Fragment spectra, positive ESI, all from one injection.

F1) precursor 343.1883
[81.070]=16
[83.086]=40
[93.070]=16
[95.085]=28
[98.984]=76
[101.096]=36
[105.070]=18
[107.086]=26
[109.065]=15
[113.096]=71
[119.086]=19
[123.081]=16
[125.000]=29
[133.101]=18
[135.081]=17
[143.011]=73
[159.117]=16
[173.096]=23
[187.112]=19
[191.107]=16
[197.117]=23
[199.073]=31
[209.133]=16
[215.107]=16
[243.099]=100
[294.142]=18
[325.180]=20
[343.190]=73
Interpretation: Ranked ion formulas (unconfirmed): C14H32O7P+ 0.69; C19H28NaO4+ 0.25. If right, neutral C14H31O7P, [M+H]+. If C14H32O7P+: peaks explained: 243.099 C8H20O6P+, 199.073 C6H16O5P+, 197.117 C11H17O3+, 191.107 C12H15O2+, 187.112 C13H15O+, 173.096 C12H13O+, 159.117 C12H15+, 143.011 C2H8O5P+, 135.081 C9H11O+, 133.101 C10H13+, 125.000 C2H6O4P+, 123.081 C8H11O+, 119.086 C9H11+, 113.096 C7H13O+, 109.065 C7H9O+, 107.086 C8H11+, 105.070 C8H9+, 101.096 C6H13O+, 98.984 H4O4P+, 95.085 C7H11+, 93.070 C7H9+, 83.086 C6H11+, 81.070 C6H9+. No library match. Observed at 8.4 min.

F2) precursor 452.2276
[95.049]=33 C6H7O+
[95.086]=33 C7H11+
[107.086]=45 C8H11+
[119.085]=35 C9H11+
[133.101]=42 C10H13+
[145.102]=33 C11H13+
[157.102]=32 C12H13+
[171.117]=38 C13H15+
[229.123]=34 C15H17O2+
[255.139]=35
[269.154]=32 C18H21O2+
[297.149]=42
[311.164]=41 C20H23O3+
[325.144]=37 C20H21O4+
[329.175]=38 C20H25O4+
[339.159]=59 C21H23O4+
[357.170]=64 C21H25O5+ (loss of C2H9NO3)
[371.187]=42
[371.220]=36
[375.181]=44 C21H27O6+ (loss of C2H7NO2)
[385.164]=59 C22H25O6+ (loss of CH9NO2)
[389.194]=47
[399.172]=32
[399.219]=43
[403.175]=74 C22H27O7+ (loss of CH7NO)
[417.185]=100
[417.233]=43
[435.201]=72 C23H31O8+ (loss of NH3)
Interpretation: Ion C23H34NO8+, likely [M+NH4]+ of C23H30O8; structure open. (p = 0.97). Observed at 8.4 min.

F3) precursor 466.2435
[93.070]=34 C7H9+
[95.049]=32 C6H7O+
[95.086]=31 C7H11+
[107.086]=51 C8H11+
[109.101]=33 C8H13+
[119.086]=33 C9H11+
[121.101]=32 C9H13+
[123.080]=32 C8H11O+
[133.101]=38 C10H13+
[149.096]=32 C10H13O+
[157.101]=36 C12H13+
[203.107]=32 C13H15O2+
[311.164]=37
[325.180]=38 C21H25O3+
[339.160]=49 C21H23O4+
[353.175]=41 C22H25O4+
[367.190]=33 C23H27O4+ (loss of CH9NO4)
[371.186]=68 C22H27O5+ (loss of C2H9NO3)
[375.181]=43 C21H27O6+ (loss of C3H9NO2)
[385.201]=38 C23H29O5+ (loss of CH7NO3)
[389.201]=35
[399.180]=48 C23H27O6+ (loss of CH9NO2)
[403.216]=43
[413.187]=35
[413.234]=33
[417.194]=67
[431.204]=100
[449.223]=64
Interpretation: Ion C24H36NO8+, likely [M+NH4]+ of C24H32O8; structure open. (p = 0.95). Observed at 8.4 min.

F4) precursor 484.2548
[81.070]=25 C6H9+
[93.070]=25 C7H9+
[95.086]=30 C7H11+
[105.070]=23 C8H9+
[107.086]=34 C8H11+
[109.065]=31 C7H9O+
[119.086]=30 C9H11+
[121.065]=30 C8H9O+
[121.101]=29 C9H13+
[124.112]=100
[133.101]=33 C10H13+
[135.081]=25 C9H11O+
[145.101]=29 C11H13+
[149.097]=27 C10H13O+
[191.107]=25 C12H15O2+
[283.133]=23
[297.149]=25
[329.138]=25
[339.160]=28 C21H23O4+
[343.154]=25
[357.171]=32 C21H25O5+
[371.186]=34 C22H27O5+
[389.199]=37
[417.198]=39
[431.202]=24
[435.163]=32
[435.214]=26
[449.223]=29
Interpretation: The ion is C24H38NO9+. A better scan would help confirm this. (p = 0.97). Observed at 8.4 min.

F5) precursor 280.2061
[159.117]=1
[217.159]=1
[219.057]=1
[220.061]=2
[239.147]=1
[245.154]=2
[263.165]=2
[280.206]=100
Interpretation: Best ion formula, uncertain: C20H26N+. A better scan would help confirm this. Observed at 8.5 min.

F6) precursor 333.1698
[93.070]=40 C7H9+
[95.086]=41 C7H11+
[107.086]=45 C8H11+
[109.101]=31 C8H13+
[119.086]=35 C9H11+
[121.101]=32 C9H13+
[125.096]=31 C8H13O+
[133.101]=32 C10H13+
[145.101]=44 C11H13+
[157.101]=48 C12H13+
[159.117]=43 C12H15+
[171.117]=40 C13H15+
[173.096]=30 C12H13O+
[185.132]=44 C14H17+
[199.112]=34 C14H15O+
[213.127]=35 C15H17O+
[227.143]=38 C16H19O+
[255.139]=47 C17H19O2+ (loss of C2H6O3)
[259.133]=31 C16H19O3+ (loss of C3H6O2)
[269.154]=34 C18H21O2+ (loss of CH2O2 + H2O)
[269.188]=31
[273.150]=43
[287.165]=34 C18H23O3+ (loss of CH2O2)
[287.202]=32
[297.186]=37
[315.160]=60 C19H23O4+ (loss of H2O)
[315.197]=76
[333.170]=100 C19H25O5+ precursor
Interpretation: The ion is C19H25O5+. (p = 1.00). Observed at 8.5 min.

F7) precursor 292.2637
[93.070]=1 C7H9+
[95.086]=1 C7H11+
[105.070]=1 C8H9+
[113.132]=1 C8H17+
[123.081]=1 C8H11O+
[128.071]=1
[135.081]=6 C9H11O+
[151.075]=3
[172.120]=1
[180.138]=13 C11H18NO+
[183.102]=1
[191.143]=1 C13H19O+
[215.107]=1
[229.125]=1
[229.160]=1
[232.097]=1
[232.138]=1
[233.191]=1 C16H25O+ (loss of C3H9N)
[243.123]=1
[247.206]=5 C17H27O+ (loss of C2H7N)
[257.118]=1
[257.155]=1
[260.132]=1
[274.151]=1
[274.187]=2
[275.130]=1
[275.166]=2
[292.263]=100 C19H34NO+ precursor
Interpretation: Ion C19H34NO+, likely [M+H]+ of C19H33NO; structure open. (p = 0.75). Observed at 8.5 min.

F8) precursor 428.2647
[83.049]=22 C5H7O+
[93.070]=11 C7H9+
[95.049]=29 C6H7O+
[95.086]=19 C7H11+
[107.086]=18 C8H11+
[109.065]=25 C7H9O+
[121.101]=12 C9H13+
[123.080]=16 C8H11O+
[125.060]=14 C7H9O2+
[133.101]=13 C10H13+
[137.096]=14 C9H13O+
[139.112]=13 C9H15O+
[157.086]=18 C8H13O3+
[161.096]=11 C11H13O+
[165.091]=100 C10H13O2+
[189.091]=15 C12H13O2+
[197.117]=58 C11H17O3+
[214.144]=11 C11H20NO3+
[221.117]=12 C13H17O3+
[255.138]=10
[301.144]=13
[315.159]=13 C19H23O4+
[329.138]=11
[333.170]=16 C19H25O5+ (loss of C3H13NO2)
[351.181]=10 C19H27O6+ (loss of C3H11NO)
[361.165]=18
[379.176]=26
[393.192]=15
Interpretation: Ion C22H38NO7+, likely [M+H]+ of C22H37NO7; structure open. (p = 0.85). Observed at 8.6 min.

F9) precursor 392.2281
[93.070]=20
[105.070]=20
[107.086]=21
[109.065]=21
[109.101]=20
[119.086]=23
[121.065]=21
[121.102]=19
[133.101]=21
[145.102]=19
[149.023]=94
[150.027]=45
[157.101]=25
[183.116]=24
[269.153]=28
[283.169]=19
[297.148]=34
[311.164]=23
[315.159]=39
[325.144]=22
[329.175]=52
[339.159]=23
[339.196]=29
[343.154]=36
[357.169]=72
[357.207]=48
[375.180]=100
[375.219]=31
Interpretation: The ion is C18H34NO8+. A better scan would help confirm this. Some main peaks are unassigned, so the spectrum may be mixed. Observed at 8.6 min.

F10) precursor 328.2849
[109.101]=9 C8H13+
[142.159]=65 C9H20N+
[154.123]=32 C9H16NO+
[186.149]=100 C10H20NO2+
Interpretation: Ion C19H38NO3+, likely [M+H]+ of C19H37NO3; structure open. (p = 0.71). Observed at 8.7 min.

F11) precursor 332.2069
[114.128]=10
[219.175]=100 C15H23O+
[230.137]=7
[304.174]=4
Interpretation: Ion C16H30NO6+, likely [M+NH4]+ of C16H26O6; structure open. A better scan would help confirm this. (p = 0.91). Observed at 8.8 min.

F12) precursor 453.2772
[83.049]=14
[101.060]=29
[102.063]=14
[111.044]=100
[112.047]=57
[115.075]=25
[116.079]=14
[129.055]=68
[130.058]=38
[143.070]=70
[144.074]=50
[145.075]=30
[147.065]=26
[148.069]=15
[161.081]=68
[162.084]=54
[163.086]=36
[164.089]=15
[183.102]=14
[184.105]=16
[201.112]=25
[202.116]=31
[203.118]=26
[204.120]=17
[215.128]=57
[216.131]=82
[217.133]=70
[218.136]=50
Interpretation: Low-mass fragments fit 161.081 C7H13O4+, 147.065 C6H11O4+, 143.070 C7H11O3+, 129.055 C6H9O3+, 115.075 C6H11O2+, 111.044 C6H7O2+, 101.060 C5H9O2+, 83.049 C5H7O+. No formula scored well. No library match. Observed at 8.8 min.

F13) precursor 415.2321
[83.049]=22 C5H7O+
[93.070]=7 C7H9+
[95.086]=7 C7H11+
[97.065]=15 C6H9O+
[101.060]=15 C5H9O2+
[105.070]=8 C8H9+
[107.086]=9 C8H11+
[109.065]=7 C7H9O+
[111.044]=100 C6H7O2+
[115.075]=33 C6H11O2+
[119.086]=11 C9H11+
[121.101]=8 C9H13+
[129.055]=62 C6H9O3+
[133.101]=10 C10H13+
[135.081]=7 C9H11O+
[143.071]=54 C7H11O3+
[145.102]=9 C11H13+
[149.096]=8 C10H13O+
[159.117]=7 C12H15+
[161.081]=49 C7H13O4+
[161.096]=7 C11H13O+
[183.102]=30 C10H15O3+
[199.112]=8 C14H15O+
[201.112]=9 C10H17O4+
[215.128]=69 C11H19O4+
[217.123]=7 C14H17O2+
[255.160]=8 C14H23O4+
[397.241]=12
Interpretation: Best ion formula, uncertain: C21H35O8+. (p = 0.67). Observed at 8.9 min.

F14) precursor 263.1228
[77.006]=22 C2H5OS+
[79.054]=14 C6H7+
[81.070]=60 C6H9+
[83.086]=10 C6H11+
[93.070]=27 C7H9+
[95.086]=82 C7H11+
[97.101]=6 C7H13+
[103.021]=16 C4H7OS+
[105.070]=7 C8H9+
[107.086]=36 C8H11+
[109.101]=29 C8H13+
[117.037]=35 C5H9OS+
[119.053]=11 C5H11OS+
[119.086]=8 C9H11+
[121.101]=57 C9H13+
[123.117]=13 C9H15+
[129.047]=10 C7H10Cl+
[133.101]=7 C10H13+
[135.117]=25 C10H15+
[137.133]=27 C10H17+
[143.062]=19 C8H12Cl+
[157.078]=13 C9H14Cl+
[175.148]=6 C13H19+ (loss of H5ClOS)
[177.164]=71 C13H21+ (loss of H3ClOS)
[203.107]=8
[227.147]=63 C13H23OS+ (loss of HCl)
[245.154]=8
[263.123]=100 C13H24ClOS+ precursor
Interpretation: Best ion formula, uncertain: C13H24ClOS+. (p = 0.53). Observed at 8.9 min.

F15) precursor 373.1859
[83.049]=11 C5H7O+
[101.060]=10 C5H9O2+
[111.044]=26 C6H7O2+
[129.055]=16 C6H9O3+
[147.065]=4 C6H11O4+
[155.070]=52 C8H11O3+
[173.081]=100 C8H13O4+
[183.102]=4 C10H15O3+
[227.126]=5
[245.137]=5
[355.192]=4
Interpretation: Ion C18H29O8+, likely [M+H]+ of C18H28O8; structure open. (p = 0.85). Observed at 8.9 min.
Candidates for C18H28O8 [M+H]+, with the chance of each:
  O=C1CCCCC(=O)OCCOC(=O)CCCCC(=O)OCCCCO1 (in silico) (0.12)
  O=C1CCCCC(=O)OCCCCOC(=O)CCC(=O)OCCCCO1 (in silico) (0.03)
  none of these (0.85)

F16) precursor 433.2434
[83.049]=13 C5H7O+
[97.065]=7 C6H9O+
[101.060]=27 C5H9O2+
[111.044]=93 C6H7O2+
[115.075]=29 C6H11O2+
[129.055]=60 C6H9O3+
[143.070]=71 C7H11O3+
[147.065]=24 C6H11O4+
[161.081]=83 C7H13O4+
[183.102]=22 C10H15O3+
[201.112]=39 C10H17O4+
[215.128]=100 C11H19O4+
Interpretation: Ion C21H37O9+, likely [M+H]+ of C21H36O9; structure open. (p = 0.75). Observed at 8.9 min.

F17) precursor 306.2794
[85.101]=20 C6H13+
[95.086]=1 C7H11+
[127.149]=2 C9H19+
[135.081]=5 C9H11O+
[151.076]=1
[169.123]=1
[180.138]=14 C11H18NO+
[189.127]=1
[191.144]=1 C13H19O+
[225.164]=1
[243.140]=1
[246.116]=1
[247.206]=1 C17H27O+ (loss of C3H9N)
[261.222]=4 C18H29O+ (loss of C2H7N)
[271.170]=2
[288.169]=1
[289.145]=1
[289.181]=2
[306.280]=100 C20H36NO+ precursor
Interpretation: Ion C20H36NO+, likely [M+H]+ of C20H35NO; structure open. Class: Benzene and substituted derivatives. (p = 0.78). Observed at 9.2 min.

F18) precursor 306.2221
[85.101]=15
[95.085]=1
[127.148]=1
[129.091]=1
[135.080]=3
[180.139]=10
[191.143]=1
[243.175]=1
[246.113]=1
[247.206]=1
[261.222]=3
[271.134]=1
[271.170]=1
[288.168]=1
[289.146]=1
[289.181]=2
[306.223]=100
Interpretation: Low-mass fragments fit 129.091 C7H13O2+, 127.148 C9H19+, 95.085 C7H11+, 85.101 C6H13+. No formula scored well. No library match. Observed at 9.2 min.

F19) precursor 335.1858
[81.070]=50 C6H9+
[93.070]=45 C7H9+
[95.086]=56 C7H11+
[105.070]=42 C8H9+
[107.086]=66 C8H11+
[109.065]=48 C7H9O+
[109.101]=54 C8H13+
[119.086]=70 C9H11+
[121.101]=51 C9H13+
[133.101]=56 C10H13+
[145.101]=43 C11H13+
[157.101]=45 C12H13+
[159.117]=54 C12H15+
[171.117]=53 C13H15+
[173.096]=47 C12H13O+
[173.133]=45 C13H17+
[187.112]=46 C13H15O+
[215.143]=49 C15H19O+
[243.138]=62 C16H19O2+ (loss of C3H8O3)
[257.154]=62 C17H21O2+ (loss of C2H6O3)
[271.170]=52 C18H23O2+ (loss of CH2O2 + H2O)
[275.165]=52 C17H23O3+ (loss of C2H4O2)
[289.181]=46 C18H25O3+ (loss of CH2O2)
[299.201]=49
[303.160]=56 C18H23O4+ (loss of CH4O)
[317.175]=72 C19H25O4+ (loss of H2O)
[317.212]=78
[335.186]=100 C19H27O5+ precursor
Interpretation: The ion is C19H27O5+. (p = 1.00). Observed at 9.2 min.

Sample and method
Source given for the study: environmental samples
Instrument: Q Exactive
Study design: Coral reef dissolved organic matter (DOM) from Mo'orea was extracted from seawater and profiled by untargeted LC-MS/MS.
Method: Q Exactive LC-MS/MS, PPL extract
Material: seawater DOM (PPL extract)
Setting: coral reef, Mo'orea
Data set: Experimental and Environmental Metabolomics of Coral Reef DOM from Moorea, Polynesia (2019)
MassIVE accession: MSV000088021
